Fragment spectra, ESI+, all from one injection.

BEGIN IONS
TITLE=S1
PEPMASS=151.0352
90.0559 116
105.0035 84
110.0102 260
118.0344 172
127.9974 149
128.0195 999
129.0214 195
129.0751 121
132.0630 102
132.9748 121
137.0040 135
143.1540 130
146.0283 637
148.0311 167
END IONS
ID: Reads as magnesium adduct ion (MgC5H7N2O2+). (p = 0.56). Retention time: 0.3 min.

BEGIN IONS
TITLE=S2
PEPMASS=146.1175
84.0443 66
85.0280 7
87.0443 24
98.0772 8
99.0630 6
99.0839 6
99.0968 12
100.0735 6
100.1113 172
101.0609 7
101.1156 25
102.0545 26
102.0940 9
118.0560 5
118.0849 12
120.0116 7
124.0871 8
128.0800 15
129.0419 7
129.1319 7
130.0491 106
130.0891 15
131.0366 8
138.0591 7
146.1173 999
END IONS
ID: Composition C7H16NO2+; not identified further. This scan alone may not settle the call. (p = 0.98). Retention time: 0.3 min.
Peak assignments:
  146.1173 C7H16NO2+ precursor
  118.0849 C5H12NO2+ (loss of C2H4)
  102.0545 C4H8NO2+ (loss of C3H8)
  100.1113 C6H14N+ (loss of CH2O2)
  87.0443 C4H7O2+ (loss of C3H9N)
  84.0443 C4H6NO+ (loss of C3H10O)

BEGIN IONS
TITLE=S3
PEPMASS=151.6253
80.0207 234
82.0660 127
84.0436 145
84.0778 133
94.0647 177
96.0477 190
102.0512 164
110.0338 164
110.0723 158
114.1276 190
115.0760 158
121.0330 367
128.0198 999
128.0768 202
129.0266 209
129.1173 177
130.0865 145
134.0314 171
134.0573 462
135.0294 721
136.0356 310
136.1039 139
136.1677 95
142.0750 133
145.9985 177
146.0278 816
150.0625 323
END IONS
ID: Not annotated. Retention time: 0.3 min.

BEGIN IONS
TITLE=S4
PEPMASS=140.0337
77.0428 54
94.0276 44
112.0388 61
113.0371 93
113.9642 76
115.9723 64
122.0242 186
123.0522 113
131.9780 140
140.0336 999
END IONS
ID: C6H6NO3+; most likely C6H5NO3 as [M+H]+. No structure assigned. Retention time: 0.5 min.

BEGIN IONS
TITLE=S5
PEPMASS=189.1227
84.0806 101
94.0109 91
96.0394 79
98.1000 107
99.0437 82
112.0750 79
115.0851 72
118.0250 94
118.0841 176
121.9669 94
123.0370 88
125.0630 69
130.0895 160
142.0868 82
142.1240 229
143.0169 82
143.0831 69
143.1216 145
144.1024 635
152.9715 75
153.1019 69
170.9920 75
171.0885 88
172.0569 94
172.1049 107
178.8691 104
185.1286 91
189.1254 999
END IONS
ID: Mass differences fit 2 H2O to 153.1019. By mass alone: 115.0851 C5H11N2O+, 84.0806 C5H10N+. Possible markers: 84.0806 (lysine or pipecolate immonium). Retention time: 0.5 min.

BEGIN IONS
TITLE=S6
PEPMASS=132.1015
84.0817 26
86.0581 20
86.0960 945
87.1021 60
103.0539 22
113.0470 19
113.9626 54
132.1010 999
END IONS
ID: C6H14NO2+; most likely C6H13NO2 as [M+H]+. No structure assigned. Class: Carboxylic acids and derivatives. This scan alone may not settle the call. (p = 0.91). Retention time: 0.5 min.
Structure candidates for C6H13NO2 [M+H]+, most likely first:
  2-(propylamino)propanoic acid, CCCNC(C)C(=O)O: 0.09
  Leucine, CC(C)CC(N)C(=O)O: 0.08
  other: 0.83
Peak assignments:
  132.1010 C6H14NO2+ precursor
  86.0960 C5H12N+ (loss of CH2O2)

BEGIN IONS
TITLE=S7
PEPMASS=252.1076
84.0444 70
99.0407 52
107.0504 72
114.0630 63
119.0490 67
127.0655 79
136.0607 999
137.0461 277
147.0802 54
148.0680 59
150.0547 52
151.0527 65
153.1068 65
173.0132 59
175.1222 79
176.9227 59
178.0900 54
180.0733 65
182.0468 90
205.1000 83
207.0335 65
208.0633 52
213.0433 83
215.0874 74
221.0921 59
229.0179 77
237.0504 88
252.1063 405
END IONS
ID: C10H14N5O3+; most likely C10H13N5O3 as [M+H]+. No structure assigned. This scan alone may not settle the call. (p = 0.77). Retention time: 0.6 min.
Peak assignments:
  252.1063 C10H14N5O3+ precursor
  150.0547 C8H8NO2+
  136.0607 C5H6N5+
  84.0444 C4H6NO+

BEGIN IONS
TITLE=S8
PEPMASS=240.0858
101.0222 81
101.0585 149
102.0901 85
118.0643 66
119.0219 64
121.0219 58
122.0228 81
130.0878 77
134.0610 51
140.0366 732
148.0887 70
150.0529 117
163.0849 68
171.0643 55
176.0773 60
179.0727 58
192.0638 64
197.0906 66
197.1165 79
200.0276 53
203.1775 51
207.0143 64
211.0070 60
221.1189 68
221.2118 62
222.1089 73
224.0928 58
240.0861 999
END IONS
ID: Best ion formula, uncertain: C11H14NO5+. This scan alone may not settle the call. Retention time: 0.6 min.

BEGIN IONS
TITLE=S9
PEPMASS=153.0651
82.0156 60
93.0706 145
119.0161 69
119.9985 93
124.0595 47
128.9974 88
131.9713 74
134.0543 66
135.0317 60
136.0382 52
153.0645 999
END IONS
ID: Best ion formula, uncertain: C7H9N2O2+. Retention time: 0.6 min.

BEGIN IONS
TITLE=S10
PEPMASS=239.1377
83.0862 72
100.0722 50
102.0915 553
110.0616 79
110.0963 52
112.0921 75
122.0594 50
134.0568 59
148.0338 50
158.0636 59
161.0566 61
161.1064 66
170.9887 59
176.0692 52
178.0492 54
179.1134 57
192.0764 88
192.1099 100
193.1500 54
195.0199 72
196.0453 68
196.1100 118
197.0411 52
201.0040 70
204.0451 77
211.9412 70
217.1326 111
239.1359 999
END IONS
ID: By mass alone: 161.1064 C10H13N2+, 110.0963 C7H12N+, 102.0915 C5H12NO+, 83.0862 C6H11+. Retention time: 0.8 min.

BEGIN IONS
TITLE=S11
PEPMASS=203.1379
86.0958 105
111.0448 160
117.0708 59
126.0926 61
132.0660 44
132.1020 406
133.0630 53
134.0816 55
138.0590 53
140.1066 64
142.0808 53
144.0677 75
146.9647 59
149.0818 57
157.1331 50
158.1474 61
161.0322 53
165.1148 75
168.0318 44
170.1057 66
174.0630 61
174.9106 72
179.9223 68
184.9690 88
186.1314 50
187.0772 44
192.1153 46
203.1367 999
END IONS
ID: Best ion formula, uncertain: C9H19N2O3+. Retention time: 0.9 min.

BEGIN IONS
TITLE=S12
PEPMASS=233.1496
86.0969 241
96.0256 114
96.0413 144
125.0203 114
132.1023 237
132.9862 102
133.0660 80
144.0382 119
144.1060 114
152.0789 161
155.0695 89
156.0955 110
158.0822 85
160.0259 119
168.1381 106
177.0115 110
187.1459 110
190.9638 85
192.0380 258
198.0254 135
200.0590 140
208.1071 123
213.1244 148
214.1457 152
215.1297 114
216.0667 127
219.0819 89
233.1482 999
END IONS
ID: Composition C10H21N2O4+; not identified further. This scan alone may not settle the call. Retention time: 0.9 min.

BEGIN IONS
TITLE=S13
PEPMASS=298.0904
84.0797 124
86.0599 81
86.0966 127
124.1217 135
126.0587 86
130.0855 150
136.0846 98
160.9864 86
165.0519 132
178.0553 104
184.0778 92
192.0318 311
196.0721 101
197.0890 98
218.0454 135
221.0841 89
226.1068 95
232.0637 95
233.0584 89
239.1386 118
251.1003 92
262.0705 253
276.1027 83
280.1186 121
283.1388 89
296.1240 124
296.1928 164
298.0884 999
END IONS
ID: By mass alone: 86.0966 C5H12N+, 86.0599 C4H8NO+, 84.0797 C5H10N+. Possible markers: 86.0966 (leucine or isoleucine immonium), 84.0797 (lysine or pipecolate immonium). Retention time: 1.5 min.

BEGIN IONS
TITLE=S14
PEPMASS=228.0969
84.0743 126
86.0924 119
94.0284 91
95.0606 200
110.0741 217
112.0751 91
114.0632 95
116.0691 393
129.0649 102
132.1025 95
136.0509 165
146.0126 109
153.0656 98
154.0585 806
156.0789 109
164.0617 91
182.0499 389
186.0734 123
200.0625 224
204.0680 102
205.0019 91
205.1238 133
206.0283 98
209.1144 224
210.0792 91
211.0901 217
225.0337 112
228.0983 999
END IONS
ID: Mass differences fit C2H5NO2 to 153.0656. By mass alone: 129.0649 C5H9N2O2+, 116.0691 C5H10NO2+, 95.0606 C5H7N2+. Retention time: 1.5 min.

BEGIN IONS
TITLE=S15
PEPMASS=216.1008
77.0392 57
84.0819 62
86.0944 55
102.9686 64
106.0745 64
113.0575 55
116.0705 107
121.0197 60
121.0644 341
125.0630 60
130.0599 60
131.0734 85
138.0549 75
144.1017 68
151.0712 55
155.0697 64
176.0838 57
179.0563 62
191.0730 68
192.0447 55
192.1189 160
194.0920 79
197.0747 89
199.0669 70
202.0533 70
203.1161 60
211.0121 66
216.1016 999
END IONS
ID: Best ion formula, uncertain: C13H14NO2+. Retention time: 1.5 min.

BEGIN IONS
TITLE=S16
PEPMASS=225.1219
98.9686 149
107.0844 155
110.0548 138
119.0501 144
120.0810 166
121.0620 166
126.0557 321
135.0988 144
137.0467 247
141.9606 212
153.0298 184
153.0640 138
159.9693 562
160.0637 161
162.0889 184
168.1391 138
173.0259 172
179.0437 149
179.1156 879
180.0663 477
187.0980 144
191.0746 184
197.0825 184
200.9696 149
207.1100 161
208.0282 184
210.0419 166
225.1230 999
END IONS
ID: Best ion formula, uncertain: C11H17N2O3+. This scan alone may not settle the call. Retention time: 1.5 min.

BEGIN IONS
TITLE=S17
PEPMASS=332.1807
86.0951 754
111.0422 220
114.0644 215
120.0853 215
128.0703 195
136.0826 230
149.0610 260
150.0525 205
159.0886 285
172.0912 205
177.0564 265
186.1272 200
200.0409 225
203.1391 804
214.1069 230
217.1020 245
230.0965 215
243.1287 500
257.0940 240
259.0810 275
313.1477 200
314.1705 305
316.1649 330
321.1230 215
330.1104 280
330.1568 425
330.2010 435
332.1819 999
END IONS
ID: Best ion formula, uncertain: C14H26N3O6+. This scan alone may not settle the call. Retention time: 1.5 min.

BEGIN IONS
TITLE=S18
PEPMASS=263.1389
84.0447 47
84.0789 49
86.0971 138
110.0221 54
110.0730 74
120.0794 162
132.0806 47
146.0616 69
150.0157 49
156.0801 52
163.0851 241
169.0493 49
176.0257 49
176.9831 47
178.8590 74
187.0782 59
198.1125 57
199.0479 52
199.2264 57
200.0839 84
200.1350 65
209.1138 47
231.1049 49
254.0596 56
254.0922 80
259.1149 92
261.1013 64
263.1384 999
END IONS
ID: Best ion formula, uncertain: C14H19N2O3+. Retention time: 1.6 min.

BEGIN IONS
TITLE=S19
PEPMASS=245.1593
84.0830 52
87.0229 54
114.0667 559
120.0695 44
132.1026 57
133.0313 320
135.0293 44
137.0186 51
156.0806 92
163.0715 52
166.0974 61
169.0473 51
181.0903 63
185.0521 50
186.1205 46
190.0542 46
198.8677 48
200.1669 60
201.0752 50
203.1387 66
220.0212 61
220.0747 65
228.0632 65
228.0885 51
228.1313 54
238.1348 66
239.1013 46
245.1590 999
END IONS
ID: Best ion formula, uncertain: C10H21N4O3+. This scan alone may not settle the call. Retention time: 1.6 min.

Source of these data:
Species: Mus musculus
Instrument: Bruker impact HD (Q-TOF)
Preparation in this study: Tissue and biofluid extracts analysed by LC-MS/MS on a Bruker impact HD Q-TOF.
Time: embryonic day 17.5
Material: feces
Treatment: saline (vehicle control)
Title: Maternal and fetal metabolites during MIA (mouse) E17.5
